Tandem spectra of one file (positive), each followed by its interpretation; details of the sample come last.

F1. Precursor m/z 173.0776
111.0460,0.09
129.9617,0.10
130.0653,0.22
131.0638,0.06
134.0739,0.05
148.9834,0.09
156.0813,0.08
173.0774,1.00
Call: No confident match or formula. Observed at 12.8 min.

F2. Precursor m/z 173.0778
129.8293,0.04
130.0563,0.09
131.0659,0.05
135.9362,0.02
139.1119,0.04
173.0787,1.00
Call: Losses from the precursor: C2H2O to 131.0659. Observed at 12.8 min.

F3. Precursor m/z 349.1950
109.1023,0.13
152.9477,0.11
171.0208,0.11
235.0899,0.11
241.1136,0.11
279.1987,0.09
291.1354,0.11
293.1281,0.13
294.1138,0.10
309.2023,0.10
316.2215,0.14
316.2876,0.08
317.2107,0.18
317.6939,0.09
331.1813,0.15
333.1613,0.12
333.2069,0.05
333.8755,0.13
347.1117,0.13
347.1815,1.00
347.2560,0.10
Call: Formula candidates: C15H29N2O7+ (27% of fragment height). Observed at 12.8 min.

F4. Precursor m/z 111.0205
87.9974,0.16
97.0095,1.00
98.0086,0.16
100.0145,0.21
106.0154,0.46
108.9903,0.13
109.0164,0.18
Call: Best ion formula, uncertain: C2H8O3P+. This scan alone may not settle the call. Some main peaks are unassigned, so the spectrum may be mixed. Observed at 12.8 min.

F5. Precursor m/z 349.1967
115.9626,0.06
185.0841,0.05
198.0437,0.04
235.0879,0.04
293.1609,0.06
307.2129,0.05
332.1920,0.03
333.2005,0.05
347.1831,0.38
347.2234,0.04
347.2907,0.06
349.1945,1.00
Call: Formula candidates: C16H33N2O2S2+ (61% of fragment height). Observed at 12.9 min.

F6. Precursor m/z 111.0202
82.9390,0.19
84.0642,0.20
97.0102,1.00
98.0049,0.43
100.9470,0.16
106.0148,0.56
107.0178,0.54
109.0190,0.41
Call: Composition C2H8O3P+; not identified further. This scan alone may not settle the call. Some main peaks are unassigned, so the spectrum may be mixed. Observed at 12.9 min.

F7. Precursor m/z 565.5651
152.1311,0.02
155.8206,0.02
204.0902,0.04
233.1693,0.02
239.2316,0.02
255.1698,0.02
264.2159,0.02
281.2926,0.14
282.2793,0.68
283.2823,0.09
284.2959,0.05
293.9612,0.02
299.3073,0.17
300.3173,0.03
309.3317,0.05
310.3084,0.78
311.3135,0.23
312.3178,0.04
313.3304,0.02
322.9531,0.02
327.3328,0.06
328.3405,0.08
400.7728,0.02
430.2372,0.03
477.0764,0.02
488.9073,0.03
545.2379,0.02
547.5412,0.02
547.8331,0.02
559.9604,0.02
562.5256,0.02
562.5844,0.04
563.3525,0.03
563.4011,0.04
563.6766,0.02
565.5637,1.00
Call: Best ion formula, uncertain: C36H73N2O2+. The call may need more than this one scan. Observed at 13.0 min.
Candidates for C36H72N2O2 [M+H]+, with the chance of each: N-[2-(hexadecanoylamino)ethyl]octadecanamide, CCCCCCCCCCCCCCCCCC(=O)NCCNC(=O)CCCCCCCCCCCCCCC: 0.10; CCCCCCCCCCCCCCCC(=O)NCCN(CC)C(=O)CCCCCCCCCCCCCCC (in silico): 0.04; something else: 0.86
Assigned peaks: 281.2926 = C18H37N2+; 282.2793 = C18H36NO+; 284.2959 = C18H38NO+; 310.3084 = C20H40NO+; 565.5637 = C36H73N2O2+ precursor

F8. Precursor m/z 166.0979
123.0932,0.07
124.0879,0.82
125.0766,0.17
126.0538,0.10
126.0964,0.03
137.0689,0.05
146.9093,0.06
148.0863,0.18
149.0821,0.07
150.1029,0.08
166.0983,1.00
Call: Composition C8H12N3O+; not identified further. This scan alone may not settle the call. Observed at 13.0 min.

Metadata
Instrument: maXis
Run details: run type: blank
Study: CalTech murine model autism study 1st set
